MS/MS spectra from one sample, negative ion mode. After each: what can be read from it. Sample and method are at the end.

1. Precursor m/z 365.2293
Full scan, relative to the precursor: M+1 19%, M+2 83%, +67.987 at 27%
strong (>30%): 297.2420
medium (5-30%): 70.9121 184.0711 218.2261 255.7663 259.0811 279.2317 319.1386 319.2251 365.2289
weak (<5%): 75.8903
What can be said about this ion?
Likely metal adduct ion. Estimated probability 0.54. Observed at 2.0 min. CE 35.

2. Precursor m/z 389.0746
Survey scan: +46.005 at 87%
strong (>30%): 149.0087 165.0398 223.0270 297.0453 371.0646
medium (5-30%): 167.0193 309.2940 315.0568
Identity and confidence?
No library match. Ranked ion formulas (unconfirmed): C14H18N2O9P-, score 0.60; C16H13N4O8-, score 0.25. The first would be C14H19N2O9P as [M-H]-. If C14H18N2O9P-: fragment formulas: 371.0646 C14H16N2O8P-, 297.0453 C8H14N2O8P-, 223.0270 C9H8N2O3P-, 165.0398 C5H9O6-, 149.0087 C4H5O6-. Mass differences fit H2O to 371.0646. Observed at 1.9 min. CE 35.

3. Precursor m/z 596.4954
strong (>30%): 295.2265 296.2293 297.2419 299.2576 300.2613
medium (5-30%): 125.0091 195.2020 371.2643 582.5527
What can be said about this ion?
Best ion formula, uncertain: C36H67O6-. The selected precursor is its M+1 isotope peak. Estimated probability 0.79. The spectrum may be mixed. Observed at 2.1 min. CE 35.

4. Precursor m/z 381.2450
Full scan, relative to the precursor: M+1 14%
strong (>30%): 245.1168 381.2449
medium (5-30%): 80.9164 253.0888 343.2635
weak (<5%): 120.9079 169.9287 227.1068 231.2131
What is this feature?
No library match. Ranked ion formulas (unconfirmed): C25H33O3-, score 0.22. Observed at 2.1 min. CE 35.

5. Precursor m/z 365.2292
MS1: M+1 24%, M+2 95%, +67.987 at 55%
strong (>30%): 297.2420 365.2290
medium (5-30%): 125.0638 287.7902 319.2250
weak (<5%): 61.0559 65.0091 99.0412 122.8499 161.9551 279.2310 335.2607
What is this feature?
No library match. Ranked ion formulas (unconfirmed): C21H33O5-, score 0.23. Mass differences fit CH2O2 to 319.2250. Observed at 2.0 min. CE 35.

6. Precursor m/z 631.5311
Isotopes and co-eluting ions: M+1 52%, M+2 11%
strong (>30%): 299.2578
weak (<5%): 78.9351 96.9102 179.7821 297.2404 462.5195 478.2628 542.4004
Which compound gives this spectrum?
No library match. Ranked ion formulas (unconfirmed): C40H71O5-, score 0.35. Observed at 2.2 min. CE 35.

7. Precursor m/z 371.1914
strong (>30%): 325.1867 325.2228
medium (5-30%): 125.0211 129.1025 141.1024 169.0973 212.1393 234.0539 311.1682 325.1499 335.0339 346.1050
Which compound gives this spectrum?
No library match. No confident formula. Mass differences fit CH2O2 to 325.1867. The spectrum may be mixed. Observed at 1.8 min. CE 35.

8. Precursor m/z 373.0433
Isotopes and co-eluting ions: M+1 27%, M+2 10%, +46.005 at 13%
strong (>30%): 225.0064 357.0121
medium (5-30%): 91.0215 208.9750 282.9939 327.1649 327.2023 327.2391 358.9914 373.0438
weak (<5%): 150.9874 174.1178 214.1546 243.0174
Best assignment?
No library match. Ranked ion formulas (unconfirmed): C12H13N4O8S-, score 0.14. Observed at 1.9 min. CE 35.

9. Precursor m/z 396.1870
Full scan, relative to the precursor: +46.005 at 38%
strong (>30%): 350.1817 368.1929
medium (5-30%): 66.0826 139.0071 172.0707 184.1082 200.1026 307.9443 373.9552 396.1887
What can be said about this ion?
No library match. No confident formula. Mass differences fit CO to 368.1929, CH2O2 to 350.1817. Observed at 1.8 min. CE 35.

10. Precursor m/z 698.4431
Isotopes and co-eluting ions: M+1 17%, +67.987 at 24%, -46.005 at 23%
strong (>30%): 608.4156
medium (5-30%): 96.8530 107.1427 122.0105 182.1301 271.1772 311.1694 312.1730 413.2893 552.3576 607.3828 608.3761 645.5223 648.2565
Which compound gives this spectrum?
The ion is C33H60N7O9-. Class: Carboxylic acids and derivatives. This scan alone may not settle the call. Estimated probability 0.94. Observed at 1.8 min. CE 35.
Fragment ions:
  608.3761 = C29H50N7O7- (C4H10O2 lost)
  607.3828 = C30H51N6O7- (C3H9NO2 lost)
  271.1772 = C12H23N4O3-
  182.1301 = C9H16N3O-

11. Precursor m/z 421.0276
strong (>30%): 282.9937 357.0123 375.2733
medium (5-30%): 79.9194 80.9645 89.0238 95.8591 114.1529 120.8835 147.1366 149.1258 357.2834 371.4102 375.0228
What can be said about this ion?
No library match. No confident formula. Mass differences fit CH2O2 + H2O to 357.0123. The spectrum may be mixed. Observed at 1.9 min. CE 35.

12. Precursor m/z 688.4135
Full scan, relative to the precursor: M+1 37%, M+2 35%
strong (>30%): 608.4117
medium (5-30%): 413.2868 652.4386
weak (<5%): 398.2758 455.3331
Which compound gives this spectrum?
Likely formula C32H59N7O7 ([M+Cl]-, ion C32H59ClN7O7-). Class: Carboxylic acids and derivatives. Estimated probability 0.86. Observed at 1.9 min. CE 35.
Fragment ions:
  652.4386 = C32H58N7O7- (HCl lost)

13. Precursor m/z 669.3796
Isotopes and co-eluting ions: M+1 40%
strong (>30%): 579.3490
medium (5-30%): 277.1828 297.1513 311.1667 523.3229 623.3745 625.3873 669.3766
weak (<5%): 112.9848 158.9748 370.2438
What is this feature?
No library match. No confident formula. Mass differences fit CH2O2 to 623.3745, C6H10O4 to 523.3229. Observed at 1.8 min. CE 35.

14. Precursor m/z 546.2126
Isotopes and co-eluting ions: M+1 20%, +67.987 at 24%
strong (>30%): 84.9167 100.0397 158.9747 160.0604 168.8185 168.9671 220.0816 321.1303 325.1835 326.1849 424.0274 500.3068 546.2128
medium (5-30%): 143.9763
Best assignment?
[M+HCOO]- of C18H35N3O13, probably Glucosaminide, NC1C(OC2C(CO)OC(OC3C(CO)OC(O)C(N)C3O)C(N)C2O)OC(CO)C(O)C1O. Estimated probability 0.83. Observed at 1.9 min. CE 35.
Fragment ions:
  546.2128 = C19H36N3O15- precursor
  325.1835 = C14H29O8-
  220.0816 = C8H14NO6-
  160.0604 = C6H10NO4-
  100.0397 = C4H6NO2-
Ranked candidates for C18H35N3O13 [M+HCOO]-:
  Glucosaminide, NC1C(OC2C(CO)OC(OC3C(CO)OC(O)C(N)C3O)C(N)C2O)OC(CO)C(O)C1O (0.83)
  something else (0.17)

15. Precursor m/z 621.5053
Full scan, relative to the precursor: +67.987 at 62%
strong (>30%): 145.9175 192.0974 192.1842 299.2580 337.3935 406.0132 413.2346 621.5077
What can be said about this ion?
The ion is C36H70NaO6-. This ion alone may not settle the call. Observed at 2.2 min. CE 35.

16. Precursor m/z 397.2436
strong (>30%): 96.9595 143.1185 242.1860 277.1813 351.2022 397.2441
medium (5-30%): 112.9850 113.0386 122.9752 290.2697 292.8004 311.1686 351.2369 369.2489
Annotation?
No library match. No confident formula. Mass differences fit C2H6O to 351.2022. The spectrum may be mixed. Observed at 1.8 min. CE 35.

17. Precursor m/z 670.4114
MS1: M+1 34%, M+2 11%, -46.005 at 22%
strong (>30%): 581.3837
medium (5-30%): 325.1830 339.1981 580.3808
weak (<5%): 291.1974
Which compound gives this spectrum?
The ion is C31H56N7O9-. Class: Carboxylic acids and derivatives. This scan alone may not settle the call. Estimated probability 0.91. Observed at 1.9 min. CE 35.
Fragment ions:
  581.3837 = C25H53N6O9- (C6H3N lost)
  580.3808 = C28H50N7O6- (C3H6O3 lost)

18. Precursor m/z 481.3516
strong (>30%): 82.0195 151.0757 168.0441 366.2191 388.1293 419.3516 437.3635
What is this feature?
The ion is C28H49O6-. This scan alone may not settle the call. Estimated probability 0.93. The spectrum may be mixed. Observed at 2.2 min. CE 35.
Fragment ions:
  437.3635 = C27H49O4- (CO2 lost)
  419.3516 = C27H47O3- (CH2O3 lost)
  151.0757 = C9H11O2-

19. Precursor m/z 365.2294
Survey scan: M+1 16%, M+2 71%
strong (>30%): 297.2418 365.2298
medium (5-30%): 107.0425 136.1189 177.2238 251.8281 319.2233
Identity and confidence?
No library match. No confident formula. Mass differences fit CH2O2 to 319.2233. Observed at 2.1 min. CE 35.

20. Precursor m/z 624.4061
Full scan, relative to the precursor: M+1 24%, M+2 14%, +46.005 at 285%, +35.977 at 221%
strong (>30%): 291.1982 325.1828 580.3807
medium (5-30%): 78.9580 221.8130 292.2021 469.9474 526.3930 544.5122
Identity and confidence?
Likely formula C30H55N7O7 ([M-H]-, ion C30H54N7O7-). Class: Carboxylic acids and derivatives. This ion alone may not settle the call. Estimated probability 0.86. Observed at 1.9 min. CE 35.
Fragment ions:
  580.3807 = C28H50N7O6- (C2H4O lost)
  292.2021 = C16H26N3O2-

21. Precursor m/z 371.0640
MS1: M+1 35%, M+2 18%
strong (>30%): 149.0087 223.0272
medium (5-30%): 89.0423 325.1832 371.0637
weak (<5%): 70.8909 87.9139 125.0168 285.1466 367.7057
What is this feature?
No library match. Ranked ion formulas (unconfirmed): C17H15N4O2S2-, score 0.19. Observed at 1.9 min. CE 35.

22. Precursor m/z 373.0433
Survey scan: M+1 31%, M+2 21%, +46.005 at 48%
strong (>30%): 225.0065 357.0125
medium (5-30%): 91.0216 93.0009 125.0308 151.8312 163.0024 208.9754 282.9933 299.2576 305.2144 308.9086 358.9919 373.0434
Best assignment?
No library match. Ranked ion formulas (unconfirmed): C16H13N4O3S2-, score 0.29. Observed at 2.1 min. CE 35.

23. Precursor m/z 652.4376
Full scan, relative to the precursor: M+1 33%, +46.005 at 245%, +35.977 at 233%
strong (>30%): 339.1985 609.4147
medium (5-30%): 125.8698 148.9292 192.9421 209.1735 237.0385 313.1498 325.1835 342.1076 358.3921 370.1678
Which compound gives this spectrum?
Likely formula C32H59N7O7 ([M-H]-, ion C32H58N7O7-). Class: Carboxylic acids and derivatives. This ion alone may not settle the call. Estimated probability 0.88. Observed at 2.0 min. CE 35.
Fragment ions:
  358.3921 = C20H48N5-
  325.1835 = C10H25N6O6-
  313.1498 = C13H21N4O5-
  209.1735 = C6H21N6O2-

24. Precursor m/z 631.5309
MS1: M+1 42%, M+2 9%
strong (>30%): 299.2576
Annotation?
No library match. Ranked ion formulas (unconfirmed): C40H71O5-, score 0.85. Observed at 2.0 min. CE 35.

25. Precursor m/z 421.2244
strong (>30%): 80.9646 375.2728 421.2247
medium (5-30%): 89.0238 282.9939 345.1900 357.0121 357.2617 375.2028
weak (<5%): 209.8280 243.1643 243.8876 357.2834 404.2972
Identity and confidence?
The ion is C20H37O7S-. Class: Fatty Acyls. This scan alone may not settle the call. Estimated probability 0.98. The spectrum may be mixed. Observed at 1.8 min. CE 35.
Fragment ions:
  421.2247 = C20H37O7S- precursor
  357.2617 = C20H37O5- (O2S lost)
  345.1900 = C17H29O7- (C3H8S lost)
  89.0238 = C3H5O3-
  80.9646 = HO3S-

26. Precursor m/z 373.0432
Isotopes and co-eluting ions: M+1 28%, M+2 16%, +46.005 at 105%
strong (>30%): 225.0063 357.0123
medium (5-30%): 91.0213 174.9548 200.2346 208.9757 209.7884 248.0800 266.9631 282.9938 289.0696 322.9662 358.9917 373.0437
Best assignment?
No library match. Ranked ion formulas (unconfirmed): C16H13N4O3S2-, score 0.25. Observed at 2.2 min. CE 35.

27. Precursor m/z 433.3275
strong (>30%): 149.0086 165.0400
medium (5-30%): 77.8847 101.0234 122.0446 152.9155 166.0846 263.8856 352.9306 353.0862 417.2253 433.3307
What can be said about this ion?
Best ion formula, uncertain: C27H45O4-. This scan alone may not settle the call. Some main peaks are unassigned, so the spectrum may be mixed. The spectrum may be mixed. Observed at 2.2 min. CE 35.

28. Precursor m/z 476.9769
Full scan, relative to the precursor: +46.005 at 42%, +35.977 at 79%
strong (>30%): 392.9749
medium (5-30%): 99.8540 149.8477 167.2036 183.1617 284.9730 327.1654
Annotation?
Likely inorganic or metal-containing ion. Estimated probability 0.65. Observed at 1.8 min. CE 35.

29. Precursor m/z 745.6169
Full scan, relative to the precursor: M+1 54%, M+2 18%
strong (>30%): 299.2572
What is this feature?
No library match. Ranked ion formulas (unconfirmed): C43H85O9-, score 0.47; C50H81O4-, score 0.19. Observed at 2.1 min. CE 35.

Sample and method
Sample origin: Homo sapiens
Mass spectrometer: Obitrap ID-X Tribrid
Material: tibial bone
Method: HILIC, negative ESI, metabolomics
Time: 790 days post-mortem
Clinical group: deceased body donor
Decomposition stage: Skeletonised
Data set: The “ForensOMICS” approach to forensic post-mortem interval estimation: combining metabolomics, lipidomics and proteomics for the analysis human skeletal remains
